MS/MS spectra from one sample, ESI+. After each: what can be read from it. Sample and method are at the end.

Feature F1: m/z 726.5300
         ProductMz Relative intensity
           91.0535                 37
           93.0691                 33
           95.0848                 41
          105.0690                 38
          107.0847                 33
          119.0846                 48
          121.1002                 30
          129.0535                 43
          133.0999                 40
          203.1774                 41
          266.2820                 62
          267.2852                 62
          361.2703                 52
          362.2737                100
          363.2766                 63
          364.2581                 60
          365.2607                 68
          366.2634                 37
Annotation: Tentative composition C41H75NO7P+. What was isolated is the M+2 isotope of that ion. Confidence 0.59. Retention time: 2561 s.

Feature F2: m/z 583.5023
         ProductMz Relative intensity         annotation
           91.0536                 21            C7H7+
           93.0692                 45            C7H9+
           95.0849                 55           C7H11+
           97.0642                 24           C6H9O+
           97.1004                 17           C7H13+
          105.0691                 13            C8H9+
          107.0848                 25           C8H11+
          109.1004                 31           C8H13+
          119.0846                 27           C9H11+
          121.1002                 43           C9H13+
          123.1155                 12           C9H15+
          131.0847                 12          C10H11+
          133.0999                 12          C10H13+
          135.1158                 24          C10H15+
          149.1310                  8          C11H17+
          279.2657                100         C19H35O+
          285.2192                  8         C20H29O+
          583.5026                 24 C39H67O3+ precursor
Annotation: Tentative composition C39H67O3+. Confidence 0.51. Retention time: 2574 s.

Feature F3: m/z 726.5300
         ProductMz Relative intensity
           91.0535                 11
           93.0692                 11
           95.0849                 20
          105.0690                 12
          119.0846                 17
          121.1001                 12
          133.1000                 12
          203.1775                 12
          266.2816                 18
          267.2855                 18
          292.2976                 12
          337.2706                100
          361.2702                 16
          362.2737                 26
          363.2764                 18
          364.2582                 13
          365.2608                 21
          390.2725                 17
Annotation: Fragments with one fitting formula: 133.1000 C10H13+, 121.1001 C9H13+, 119.0846 C9H11+, 105.0690 C8H9+, 95.0849 C7H11+, 93.0692 C7H9+, 91.0535 C7H7+. No formula scored well. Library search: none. Retention time: 2625 s.

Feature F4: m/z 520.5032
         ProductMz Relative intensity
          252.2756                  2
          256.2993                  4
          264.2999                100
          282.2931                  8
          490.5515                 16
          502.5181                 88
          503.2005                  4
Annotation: The ion is C34H66NO2+. This scan alone may not settle the call. Much of the strong signal is not assigned to this ion. Retention time: 2641 s.

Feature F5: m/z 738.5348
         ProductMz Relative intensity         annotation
          361.2853                 30          C27H37+
          378.2728                100      C19H41NO4P+
          379.1593                  2
          597.5577                  4
          720.5991                 17
Annotation: Tentative composition C42H77NO7P+. This scan alone may not settle the call. Confidence 0.83. Retention time: 2688 s.

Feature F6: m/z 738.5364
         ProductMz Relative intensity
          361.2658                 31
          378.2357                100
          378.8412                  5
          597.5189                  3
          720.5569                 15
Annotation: Tentative composition C42H77NO7P+. This scan alone may not settle the call. Retention time: 2760 s.

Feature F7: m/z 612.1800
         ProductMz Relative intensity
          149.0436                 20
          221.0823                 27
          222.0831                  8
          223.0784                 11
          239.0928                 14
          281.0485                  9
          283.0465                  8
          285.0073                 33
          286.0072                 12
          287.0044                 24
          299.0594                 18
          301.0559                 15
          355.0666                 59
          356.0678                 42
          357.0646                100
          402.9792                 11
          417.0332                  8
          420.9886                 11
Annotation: Reads as siloxane background ion. This scan alone may not settle the call. Confidence 0.93. Retention time: 2840 s.

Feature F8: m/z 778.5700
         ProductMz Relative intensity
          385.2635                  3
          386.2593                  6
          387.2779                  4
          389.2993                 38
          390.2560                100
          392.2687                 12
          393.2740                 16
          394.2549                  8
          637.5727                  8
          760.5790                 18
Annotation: The ion is C45H81NO7P+. This scan alone may not settle the call. Retention time: 2843 s.

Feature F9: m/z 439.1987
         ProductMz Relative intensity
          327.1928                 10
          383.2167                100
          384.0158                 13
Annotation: Tentative composition C26H32O4P+. This scan alone may not settle the call. Retention time: 2848 s.

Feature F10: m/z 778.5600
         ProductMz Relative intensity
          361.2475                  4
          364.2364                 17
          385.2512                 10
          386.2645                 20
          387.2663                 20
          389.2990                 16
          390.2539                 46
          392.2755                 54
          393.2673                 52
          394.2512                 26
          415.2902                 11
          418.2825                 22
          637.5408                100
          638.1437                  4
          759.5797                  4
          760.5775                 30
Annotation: Tentative composition C45H79NO7P+. What was isolated is the M+2 isotope of that ion. Confidence 0.54. Retention time: 2905 s.

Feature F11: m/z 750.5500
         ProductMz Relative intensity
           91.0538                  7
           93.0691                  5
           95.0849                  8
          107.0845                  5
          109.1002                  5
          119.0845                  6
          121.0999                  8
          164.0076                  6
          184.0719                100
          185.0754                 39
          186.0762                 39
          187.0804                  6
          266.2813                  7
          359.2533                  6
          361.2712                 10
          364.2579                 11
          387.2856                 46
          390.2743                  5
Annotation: Fragments with one fitting formula: 121.0999 C9H13+, 119.0845 C9H11+, 109.1002 C8H13+, 95.0849 C7H11+, 91.0538 C7H7+. No formula scored well. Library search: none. Retention time: 2910 s.

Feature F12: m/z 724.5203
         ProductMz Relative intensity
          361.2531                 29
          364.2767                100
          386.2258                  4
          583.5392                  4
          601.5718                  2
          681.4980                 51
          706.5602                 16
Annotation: Tentative composition C41H75NO7P+. This scan alone may not settle the call. Retention time: 2922 s.

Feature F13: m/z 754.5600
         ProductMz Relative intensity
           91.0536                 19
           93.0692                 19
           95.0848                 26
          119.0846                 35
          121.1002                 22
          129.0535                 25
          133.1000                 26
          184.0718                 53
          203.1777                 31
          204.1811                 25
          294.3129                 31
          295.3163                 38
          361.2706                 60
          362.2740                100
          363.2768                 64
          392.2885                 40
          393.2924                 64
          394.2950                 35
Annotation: Fragments with one fitting formula: 133.1000 C10H13+, 129.0535 C6H9O3+, 121.1002 C9H13+, 119.0846 C9H11+, 95.0848 C7H11+, 93.0692 C7H9+, 91.0536 C7H7+. Often a marker: 91.0536 (benzyl or tropylium); isomers are possible. No formula scored well. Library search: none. Retention time: 2926 s.

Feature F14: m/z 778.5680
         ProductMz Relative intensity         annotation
          387.2756                 42
          392.2764                100       C23H38NO4+
          418.3004                  2
          637.6056                  6
          760.6155                 14
Annotation: The ion is C45H81NO7P+. Likely class: Glycerophospholipids. This scan alone may not settle the call. Confidence 0.98. Retention time: 2967 s.

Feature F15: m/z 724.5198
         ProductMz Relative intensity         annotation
          361.2736                 29        C26H35N+•
          364.2712                100
          681.5317                  8
          706.5657                 15
Annotation: Tentative composition C41H75NO7P+. Likely class: Glycerophospholipids. Confidence 0.83. Retention time: 3008 s.

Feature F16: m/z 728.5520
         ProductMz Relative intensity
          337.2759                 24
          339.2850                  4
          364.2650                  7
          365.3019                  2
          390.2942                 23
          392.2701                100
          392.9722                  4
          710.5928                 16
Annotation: The ion is C41H79NO7P+. This scan alone may not settle the call. Retention time: 3010 s.

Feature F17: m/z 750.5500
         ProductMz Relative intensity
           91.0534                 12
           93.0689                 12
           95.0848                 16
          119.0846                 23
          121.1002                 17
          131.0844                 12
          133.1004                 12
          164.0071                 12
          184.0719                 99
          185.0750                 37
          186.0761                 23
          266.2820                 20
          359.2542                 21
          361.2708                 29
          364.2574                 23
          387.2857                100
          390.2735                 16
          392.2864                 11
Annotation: Fragments with one fitting formula: 133.1004 C10H13+, 131.0844 C10H11+, 121.1002 C9H13+, 119.0846 C9H11+, 95.0848 C7H11+, 93.0689 C7H9+, 91.0534 C7H7+. No formula scored well. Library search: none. Retention time: 3014 s.

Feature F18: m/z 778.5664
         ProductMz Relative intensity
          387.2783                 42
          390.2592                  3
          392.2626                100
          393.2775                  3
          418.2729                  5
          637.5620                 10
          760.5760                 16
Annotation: Tentative composition C45H81NO7P+. This scan alone may not settle the call. Retention time: 3031 s.

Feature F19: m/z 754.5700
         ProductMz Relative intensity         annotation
          362.3062                  3
          363.2869                 30        C23H39O3+
          364.2548                 11
          390.3254                  2
          391.3871                  5
          392.3046                100
          393.3059                 11
          394.2966                  6
          613.5905                 33
          736.5989                 18
Annotation: The ion is C43H81NO7P+. Likely class: Glycerophospholipids. This scan alone may not settle the call. Confidence 0.98. Retention time: 3049 s.

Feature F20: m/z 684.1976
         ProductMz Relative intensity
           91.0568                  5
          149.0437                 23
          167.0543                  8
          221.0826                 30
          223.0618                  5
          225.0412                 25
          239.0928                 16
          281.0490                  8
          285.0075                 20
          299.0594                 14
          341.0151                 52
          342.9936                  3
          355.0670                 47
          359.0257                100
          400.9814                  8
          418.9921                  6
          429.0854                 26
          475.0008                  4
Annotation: Reads as siloxane background ion. Confidence 0.95. Retention time: 3094 s.

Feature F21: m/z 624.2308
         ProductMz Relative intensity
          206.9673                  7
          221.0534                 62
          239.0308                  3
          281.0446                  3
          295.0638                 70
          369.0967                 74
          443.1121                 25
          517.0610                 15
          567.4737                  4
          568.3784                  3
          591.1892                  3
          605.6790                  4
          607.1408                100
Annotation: Reads as siloxane background ion. This scan alone may not settle the call. Confidence 0.93. Retention time: 3177 s.

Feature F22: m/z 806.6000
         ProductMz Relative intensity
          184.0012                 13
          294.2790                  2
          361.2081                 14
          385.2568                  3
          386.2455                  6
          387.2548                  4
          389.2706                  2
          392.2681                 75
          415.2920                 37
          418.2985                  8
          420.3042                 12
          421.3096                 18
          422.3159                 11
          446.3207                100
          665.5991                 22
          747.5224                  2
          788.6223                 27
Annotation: Tentative composition C47H85NO7P+. This scan alone may not settle the call. Retention time: 3180 s.

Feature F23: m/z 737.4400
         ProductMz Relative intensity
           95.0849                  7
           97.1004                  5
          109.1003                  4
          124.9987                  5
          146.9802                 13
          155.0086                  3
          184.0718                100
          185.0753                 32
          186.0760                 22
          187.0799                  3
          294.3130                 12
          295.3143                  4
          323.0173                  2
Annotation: Fragments with one fitting formula: 97.1004 C7H13+, 95.0849 C7H11+. No formula scored well. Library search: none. Retention time: 3180 s.

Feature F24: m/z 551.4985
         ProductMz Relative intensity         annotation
           95.0849                 65           C7H11+
           97.1005                 20           C7H13+
           99.1162                  2
          109.1003                 45           C8H13+
          111.1159                  7           C8H15+
          123.1159                 26           C9H15+
          125.1315                  5           C9H17+
          137.1314                 11          C10H17+
          151.1469                  5          C11H19+
          165.1624                  4          C12H21+
          221.2247                  5          C16H29+
          239.2350                 28         C16H31O+
          383.1387                  2
          439.1995                  9
          495.2614                 14
          551.4993                100 C35H67O4+ precursor
Annotation: The ion is C35H67O4+. Likely class: Glycerolipids. Confidence 1.00. Retention time: 3213 s.

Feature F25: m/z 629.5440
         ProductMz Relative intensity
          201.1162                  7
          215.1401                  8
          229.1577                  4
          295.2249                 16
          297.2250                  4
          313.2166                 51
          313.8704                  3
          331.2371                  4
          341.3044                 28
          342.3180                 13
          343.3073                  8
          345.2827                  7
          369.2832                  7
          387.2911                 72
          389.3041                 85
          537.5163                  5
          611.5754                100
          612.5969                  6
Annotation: The ion is C41H73O4+. This scan alone may not settle the call. Retention time: 3231 s.

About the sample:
Species: Homo sapiens
Instrument: LTQ Orbitrap Velos
Preparation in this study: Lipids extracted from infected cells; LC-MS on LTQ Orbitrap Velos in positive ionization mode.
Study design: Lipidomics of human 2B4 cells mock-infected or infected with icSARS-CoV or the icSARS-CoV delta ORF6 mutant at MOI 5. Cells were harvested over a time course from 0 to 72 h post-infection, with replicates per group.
Dose: MOI 5
Treatment: icSARS-CoV delta ORF6 mutant infection
Method: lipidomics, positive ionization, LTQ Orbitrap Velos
Material: cells
Strain: 2B4
Time: 48 h post-infection
Project: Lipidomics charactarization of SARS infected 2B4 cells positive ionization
